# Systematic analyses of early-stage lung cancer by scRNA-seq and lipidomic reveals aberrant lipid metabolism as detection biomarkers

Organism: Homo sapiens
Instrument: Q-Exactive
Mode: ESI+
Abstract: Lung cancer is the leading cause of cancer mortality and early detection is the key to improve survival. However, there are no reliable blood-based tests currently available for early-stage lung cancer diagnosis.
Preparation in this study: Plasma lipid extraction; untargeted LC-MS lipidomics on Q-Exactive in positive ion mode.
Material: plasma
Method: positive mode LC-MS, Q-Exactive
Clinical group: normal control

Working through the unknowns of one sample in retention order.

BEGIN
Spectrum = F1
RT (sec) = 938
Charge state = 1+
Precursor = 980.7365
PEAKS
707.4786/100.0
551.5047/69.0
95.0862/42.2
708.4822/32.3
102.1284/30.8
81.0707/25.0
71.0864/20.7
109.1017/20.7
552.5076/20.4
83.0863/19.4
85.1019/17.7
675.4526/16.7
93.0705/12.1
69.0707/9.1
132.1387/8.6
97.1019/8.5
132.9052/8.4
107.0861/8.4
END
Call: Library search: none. No formula scored well. By mass alone: 132.1387 C7H18NO+, 109.1017 C8H13+, 107.0861 C8H11+, 102.1284 C6H16N+, 97.1019 C7H13+, 95.0862 C7H11+, 93.0705 C7H9+, 85.1019 C6H13+, 83.0863 C6H11+, 81.0707 C6H9+, 71.0864 C5H11+, 69.0707 C5H9+.

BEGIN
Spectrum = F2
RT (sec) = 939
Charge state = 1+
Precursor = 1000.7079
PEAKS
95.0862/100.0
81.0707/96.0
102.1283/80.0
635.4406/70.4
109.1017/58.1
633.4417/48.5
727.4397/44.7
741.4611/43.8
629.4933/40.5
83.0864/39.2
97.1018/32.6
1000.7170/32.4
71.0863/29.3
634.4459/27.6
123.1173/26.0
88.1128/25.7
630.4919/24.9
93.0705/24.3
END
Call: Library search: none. No formula scored well. By mass alone: 123.1173 C9H15+, 109.1017 C8H13+, 102.1283 C6H16N+, 97.1018 C7H13+, 95.0862 C7H11+, 93.0705 C7H9+, 88.1128 C5H14N+, 83.0864 C6H11+, 81.0707 C6H9+, 71.0863 C5H11+.

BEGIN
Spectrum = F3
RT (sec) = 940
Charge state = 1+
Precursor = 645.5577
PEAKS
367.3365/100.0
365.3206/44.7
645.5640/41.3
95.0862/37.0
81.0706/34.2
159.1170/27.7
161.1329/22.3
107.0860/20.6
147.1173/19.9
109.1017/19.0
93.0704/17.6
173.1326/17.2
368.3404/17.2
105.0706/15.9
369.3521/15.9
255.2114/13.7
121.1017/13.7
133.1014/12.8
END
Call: A weak lead: CE 18:4, C45H72O2, [M+H]+.
Peaks:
645.5640 precursor
369.3521 C27H45+
367.3365 C27H43+
365.3206 C27H41+
255.2114 C19H27+
173.1326 C13H17+
161.1329 C12H17+
159.1170 C12H15+
147.1173 C11H15+
133.1014 C10H13+
121.1017 C9H13+
109.1017 C8H13+
107.0860 C8H11+
105.0706 C8H9+
95.0862 C7H11+
93.0704 C7H9+
81.0706 C6H9+

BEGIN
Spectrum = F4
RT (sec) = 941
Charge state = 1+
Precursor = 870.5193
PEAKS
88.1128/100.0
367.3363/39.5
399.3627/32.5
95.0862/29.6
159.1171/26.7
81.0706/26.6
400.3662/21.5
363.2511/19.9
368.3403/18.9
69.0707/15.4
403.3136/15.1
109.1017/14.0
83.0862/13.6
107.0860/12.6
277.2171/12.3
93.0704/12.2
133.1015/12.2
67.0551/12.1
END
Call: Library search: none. No formula scored well. By mass alone: 159.1171 C12H15+, 133.1015 C10H13+, 109.1017 C8H13+, 107.0860 C8H11+, 95.0862 C7H11+, 93.0704 C7H9+, 88.1128 C5H14N+, 83.0862 C6H11+, 81.0706 C6H9+, 69.0707 C5H9+, 67.0551 C5H7+.

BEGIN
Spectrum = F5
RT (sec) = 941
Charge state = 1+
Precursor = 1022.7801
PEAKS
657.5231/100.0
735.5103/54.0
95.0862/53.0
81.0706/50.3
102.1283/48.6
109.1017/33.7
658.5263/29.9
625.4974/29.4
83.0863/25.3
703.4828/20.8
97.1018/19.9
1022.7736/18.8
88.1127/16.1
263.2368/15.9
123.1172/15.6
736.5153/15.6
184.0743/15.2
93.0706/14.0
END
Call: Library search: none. No formula scored well. By mass alone: 123.1172 C9H15+, 109.1017 C8H13+, 102.1283 C6H16N+, 97.1018 C7H13+, 95.0862 C7H11+, 93.0706 C7H9+, 88.1127 C5H14N+, 83.0863 C6H11+, 81.0706 C6H9+.

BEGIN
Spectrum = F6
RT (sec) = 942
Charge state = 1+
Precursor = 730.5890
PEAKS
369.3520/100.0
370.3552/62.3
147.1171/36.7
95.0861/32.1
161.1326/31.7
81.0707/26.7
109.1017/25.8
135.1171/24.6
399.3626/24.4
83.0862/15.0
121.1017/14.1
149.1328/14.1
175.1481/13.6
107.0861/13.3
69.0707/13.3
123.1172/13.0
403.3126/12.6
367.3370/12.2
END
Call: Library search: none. No formula scored well. By mass alone: 149.1328 C11H17+, 147.1171 C11H15+, 135.1171 C10H15+, 123.1172 C9H15+, 121.1017 C9H13+, 109.1017 C8H13+, 107.0861 C8H11+, 95.0861 C7H11+, 83.0862 C6H11+, 81.0707 C6H9+, 69.0707 C5H9+.

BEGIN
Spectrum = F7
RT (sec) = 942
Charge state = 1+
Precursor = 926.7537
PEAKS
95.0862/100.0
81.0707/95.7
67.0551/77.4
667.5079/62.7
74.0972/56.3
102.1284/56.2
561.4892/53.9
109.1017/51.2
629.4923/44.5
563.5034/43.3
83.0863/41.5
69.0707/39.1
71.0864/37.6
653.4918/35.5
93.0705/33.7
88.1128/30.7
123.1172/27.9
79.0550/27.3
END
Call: Tentative composition C61H100NO5+. Another ion of the same compound would help confirm this.
Peaks:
667.5079 C46H67O3+
653.4918 C45H65O3+
629.4923 C43H65O3+
563.5034 C36H67O4+
561.4892 C36H65O4+
123.1172 C9H15+
109.1017 C8H13+
102.1284 C6H16N+
95.0862 C7H11+
93.0705 C7H9+
88.1128 C5H14N+
83.0863 C6H11+
81.0707 C6H9+
79.0550 C6H7+
74.0972 C4H12N+
71.0864 C5H11+
69.0707 C5H9+
67.0551 C5H7+

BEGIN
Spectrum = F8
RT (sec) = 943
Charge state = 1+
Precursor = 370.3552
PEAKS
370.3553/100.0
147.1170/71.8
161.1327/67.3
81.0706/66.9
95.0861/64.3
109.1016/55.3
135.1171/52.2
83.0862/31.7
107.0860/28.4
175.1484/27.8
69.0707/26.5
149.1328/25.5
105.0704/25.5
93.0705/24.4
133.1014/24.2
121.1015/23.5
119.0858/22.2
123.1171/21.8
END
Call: Ion formula C27H45+; adduct and structure open. Likely class: Steroids and steroid derivatives. The selected precursor is its M+1 isotope peak.

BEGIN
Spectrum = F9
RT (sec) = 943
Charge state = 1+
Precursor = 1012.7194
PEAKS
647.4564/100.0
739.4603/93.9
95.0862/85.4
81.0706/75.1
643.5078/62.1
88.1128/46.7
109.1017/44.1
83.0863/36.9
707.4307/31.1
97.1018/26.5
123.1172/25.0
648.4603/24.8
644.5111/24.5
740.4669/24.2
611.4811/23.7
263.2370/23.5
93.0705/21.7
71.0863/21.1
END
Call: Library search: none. No formula scored well. By mass alone: 123.1172 C9H15+, 109.1017 C8H13+, 97.1018 C7H13+, 95.0862 C7H11+, 93.0705 C7H9+, 88.1128 C5H14N+, 83.0863 C6H11+, 81.0706 C6H9+, 71.0863 C5H11+.

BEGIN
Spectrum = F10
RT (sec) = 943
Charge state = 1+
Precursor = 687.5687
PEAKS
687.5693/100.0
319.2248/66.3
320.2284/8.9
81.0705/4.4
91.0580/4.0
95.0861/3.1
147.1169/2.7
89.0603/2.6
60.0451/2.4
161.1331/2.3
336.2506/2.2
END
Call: Probably CE 18:2;O, C45H76O3, as [M+Na]+.
Peaks:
687.5693 precursor
319.2248 C18H32NaO3+
147.1169 C11H15+
95.0861 C7H11+
81.0705 C6H9+

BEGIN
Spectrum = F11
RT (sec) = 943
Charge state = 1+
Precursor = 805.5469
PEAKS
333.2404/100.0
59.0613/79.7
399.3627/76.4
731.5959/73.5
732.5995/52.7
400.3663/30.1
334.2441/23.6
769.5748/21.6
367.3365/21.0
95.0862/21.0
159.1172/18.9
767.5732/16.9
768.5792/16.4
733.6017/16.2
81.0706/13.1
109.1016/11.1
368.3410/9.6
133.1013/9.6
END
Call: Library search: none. No formula scored well. Mass differences fit HCl to 769.5748. By mass alone: 159.1172 C12H15+, 133.1013 C10H13+, 109.1016 C8H13+, 95.0862 C7H11+, 81.0706 C6H9+, 59.0613 C2H7N2+.

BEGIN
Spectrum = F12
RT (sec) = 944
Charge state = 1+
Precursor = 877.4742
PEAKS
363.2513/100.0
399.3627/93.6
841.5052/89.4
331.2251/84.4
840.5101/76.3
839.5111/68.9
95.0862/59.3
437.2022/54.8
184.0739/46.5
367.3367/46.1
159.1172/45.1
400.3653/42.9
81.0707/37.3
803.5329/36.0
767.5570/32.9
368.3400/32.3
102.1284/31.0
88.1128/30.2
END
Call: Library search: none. No formula scored well. Mass differences fit HCl to 841.5052. By mass alone: 159.1172 C12H15+, 102.1284 C6H16N+, 95.0862 C7H11+, 88.1128 C5H14N+, 81.0707 C6H9+.

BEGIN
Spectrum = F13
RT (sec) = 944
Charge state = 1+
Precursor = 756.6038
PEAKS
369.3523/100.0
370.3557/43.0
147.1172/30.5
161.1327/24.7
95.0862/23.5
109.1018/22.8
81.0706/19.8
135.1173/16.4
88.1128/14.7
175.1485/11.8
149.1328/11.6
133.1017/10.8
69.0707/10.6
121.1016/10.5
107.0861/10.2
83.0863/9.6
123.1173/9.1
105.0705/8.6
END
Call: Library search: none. No formula scored well. By mass alone: 161.1327 C12H17+, 149.1328 C11H17+, 147.1172 C11H15+, 135.1173 C10H15+, 133.1017 C10H13+, 123.1173 C9H15+, 121.1016 C9H13+, 109.1018 C8H13+, 107.0861 C8H11+, 105.0705 C8H9+, 95.0862 C7H11+, 88.1128 C5H14N+, 83.0863 C6H11+, 81.0706 C6H9+, 69.0707 C5H9+.

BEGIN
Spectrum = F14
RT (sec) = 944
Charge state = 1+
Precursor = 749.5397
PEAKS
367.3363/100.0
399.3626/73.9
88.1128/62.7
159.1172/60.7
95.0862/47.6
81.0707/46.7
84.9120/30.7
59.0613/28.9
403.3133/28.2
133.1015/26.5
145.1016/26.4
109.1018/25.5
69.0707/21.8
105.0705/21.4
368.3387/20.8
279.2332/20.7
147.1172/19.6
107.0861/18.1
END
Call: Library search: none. No formula scored well. By mass alone: 159.1172 C12H15+, 147.1172 C11H15+, 145.1016 C11H13+, 133.1015 C10H13+, 109.1018 C8H13+, 107.0861 C8H11+, 105.0705 C8H9+, 95.0862 C7H11+, 88.1128 C5H14N+, 81.0707 C6H9+, 69.0707 C5H9+, 59.0613 C2H7N2+.

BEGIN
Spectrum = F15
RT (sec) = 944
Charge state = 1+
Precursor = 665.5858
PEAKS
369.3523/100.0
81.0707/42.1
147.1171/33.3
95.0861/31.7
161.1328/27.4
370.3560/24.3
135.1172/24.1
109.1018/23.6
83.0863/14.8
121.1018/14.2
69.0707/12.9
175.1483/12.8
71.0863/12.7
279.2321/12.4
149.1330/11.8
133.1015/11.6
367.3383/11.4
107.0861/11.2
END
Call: C45H77O3+; most likely C45H76O3 as [M+H]+. No structure assigned. Likely class: Steroids and steroid derivatives.
Peaks:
369.3523 C27H45+
367.3383 C27H43+
279.2321 C18H31O2+
175.1483 C13H19+
161.1328 C12H17+
149.1330 C11H17+
147.1171 C11H15+
135.1172 C10H15+
133.1015 C10H13+
121.1018 C9H13+
109.1018 C8H13+
107.0861 C8H11+
95.0861 C7H11+
83.0863 C6H11+
81.0707 C6H9+
71.0863 C5H11+
69.0707 C5H9+
